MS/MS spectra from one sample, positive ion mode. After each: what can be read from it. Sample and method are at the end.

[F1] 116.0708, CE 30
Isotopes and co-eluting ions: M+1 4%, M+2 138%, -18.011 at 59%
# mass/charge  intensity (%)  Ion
70.065  100  C4H8N+ pyrrolinium (proline/pyrrolidine immonium)
116.071  28  precursor
Call: Likely Proline, O=C(O)C1CCCN1 (C5H9NO2, [M+H]+). Likely class: Carboxylic acids and derivatives. This scan alone may not settle the call. Estimated probability 0.85. Eluted at 10.7 min.
Chance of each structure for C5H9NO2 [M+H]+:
Proline, O=C(O)C1CCCN1: 85%
not listed: 15%

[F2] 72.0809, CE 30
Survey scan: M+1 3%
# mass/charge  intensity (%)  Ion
72.081  100  precursor
55.055  9  C4H7+
57.058  3
Call: The ion is C4H10N+. Possibly formed in the source. Estimated probability 1.00. Eluted at 10.6 min.

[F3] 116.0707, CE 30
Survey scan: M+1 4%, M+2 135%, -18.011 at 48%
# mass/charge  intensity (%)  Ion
70.065  100  C4H8N+
116.071  30  precursor
Call: Ion C5H10NO2+, likely [M+H]+ of C5H9NO2; structure open. Likely class: Carboxylic acids and derivatives. This scan alone may not settle the call. Estimated probability 0.77. Eluted at 10.9 min.
Chance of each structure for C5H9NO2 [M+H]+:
Proline, O=C(O)C1CCCN1: 32%
not listed: 68%

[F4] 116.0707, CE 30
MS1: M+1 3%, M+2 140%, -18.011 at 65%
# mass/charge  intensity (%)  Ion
70.065  100  C4H8N+ pyrrolinium (proline/pyrrolidine immonium)
116.071  25  precursor
Call: Likely Proline, O=C(O)C1CCCN1 (C5H9NO2, [M+H]+). Likely class: Carboxylic acids and derivatives. This scan alone may not settle the call. Estimated probability 0.86. Eluted at 10.7 min.
Chance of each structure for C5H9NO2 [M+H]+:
Proline, O=C(O)C1CCCN1: 86%
not listed: 14%

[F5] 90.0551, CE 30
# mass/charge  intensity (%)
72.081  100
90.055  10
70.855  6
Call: The ion is C3H8NO2+. This scan alone may not settle the call. Some main peaks are unassigned, so the spectrum may be mixed. Eluted at 10.8 min.

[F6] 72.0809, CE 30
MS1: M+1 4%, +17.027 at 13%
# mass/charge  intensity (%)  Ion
72.081  100  precursor
55.055  14  C4H7+
57.058  5
Call: The ion is C4H10N+. Possibly formed in the source. Estimated probability 1.00. Eluted at 10.9 min.

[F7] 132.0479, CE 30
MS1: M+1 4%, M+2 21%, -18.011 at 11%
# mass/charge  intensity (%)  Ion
61.011  100  C2H5S+
89.556  13
86.097  13
52.108  13
51.575  11
57.075  11
Call: The ion is C5H10NOS+. Estimated probability 1.00. Eluted at 10.8 min.

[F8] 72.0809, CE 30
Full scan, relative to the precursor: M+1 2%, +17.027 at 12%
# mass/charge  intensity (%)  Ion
72.081  100  precursor
55.055  12  C4H7+
57.058  4
Call: The ion is C4H10N+. Possibly formed in the source. Estimated probability 1.00. Eluted at 10.8 min.

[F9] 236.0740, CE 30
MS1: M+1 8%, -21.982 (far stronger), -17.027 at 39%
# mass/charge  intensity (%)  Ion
219.047  100  C12H11O2S+
141.000  33  C6H5O2S+
216.087  13
216.111  10
57.927  5
199.116  5
62.091  5
58.897  5
53.084  5
Call: Best ion formula, uncertain: C12H14NO2S+. Estimated probability 0.59. Eluted at 10.7 min.

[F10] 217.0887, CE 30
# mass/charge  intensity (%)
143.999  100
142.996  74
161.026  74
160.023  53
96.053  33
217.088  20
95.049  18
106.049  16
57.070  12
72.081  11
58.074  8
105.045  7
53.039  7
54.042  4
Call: Likely magnesium adduct ion: MgC4H16N3O4Na+. Estimated probability 0.55. Eluted at 10.7 min.

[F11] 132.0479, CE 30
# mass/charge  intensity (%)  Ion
61.011  100  C2H5S+
72.081  10  C4H10N+
Call: The ion is C5H10NOS+. Estimated probability 1.00. Eluted at 10.7 min.

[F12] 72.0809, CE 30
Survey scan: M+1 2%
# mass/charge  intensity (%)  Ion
72.081  100  precursor
55.055  12  C4H7+
57.058  4
56.050  1  C3H6N+
55.018  1
Call: Best ion formula, uncertain: C4H10N+. Possibly formed in the source. Estimated probability 0.87. Eluted at 10.8 min.

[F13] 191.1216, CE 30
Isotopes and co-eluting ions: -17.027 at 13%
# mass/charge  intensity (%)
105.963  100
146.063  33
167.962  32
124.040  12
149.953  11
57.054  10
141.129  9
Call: Likely inorganic or metal-containing ion. This scan alone may not settle the call. Estimated probability 0.78. Eluted at 10.9 min.

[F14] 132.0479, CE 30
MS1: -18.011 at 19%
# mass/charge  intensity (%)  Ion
61.011  100  C2H5S+
67.498  9
79.121  9
79.370  8
Call: The ion is C5H10NOS+. This scan alone may not settle the call. Estimated probability 0.98. Eluted at 10.7 min.

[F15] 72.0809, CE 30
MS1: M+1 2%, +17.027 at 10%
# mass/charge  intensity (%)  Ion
72.081  100  precursor
55.055  11  C4H7+
57.058  4
Call: The ion is C4H10N+. Possibly formed in the source. Estimated probability 1.00. Eluted at 10.7 min.

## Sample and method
Organism or sample type: Arabidopsis thaliana
MS platform: Thermo Q Exactive HF hybrid Orbitrap
Method: HILIC amide, positive mode
Material: plant tissue
Project: Arabidopsis Nit1 knockout metabolomics
